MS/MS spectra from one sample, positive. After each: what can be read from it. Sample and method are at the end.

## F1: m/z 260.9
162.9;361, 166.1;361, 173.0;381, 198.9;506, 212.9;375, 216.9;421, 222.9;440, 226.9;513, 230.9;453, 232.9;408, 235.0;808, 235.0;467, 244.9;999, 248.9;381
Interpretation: Reads as inorganic or metal-containing ion. tR 10.3 min.

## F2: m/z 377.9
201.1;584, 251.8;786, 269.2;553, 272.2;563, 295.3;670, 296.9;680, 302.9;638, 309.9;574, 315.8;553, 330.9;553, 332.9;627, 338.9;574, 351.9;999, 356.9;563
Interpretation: Reads as inorganic or metal-containing ion. tR 10.3 min.

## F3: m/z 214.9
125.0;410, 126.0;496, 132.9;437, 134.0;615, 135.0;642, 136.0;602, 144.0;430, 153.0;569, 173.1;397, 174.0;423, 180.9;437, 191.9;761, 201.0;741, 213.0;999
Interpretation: Reads as inorganic or metal-containing ion. tR 10.3 min.

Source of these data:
Instrument: maXis
Dose: 8 mg per 100 uL
Run type: medium control
Material: plant feed
Study: Autism MIA mouse model 20140808
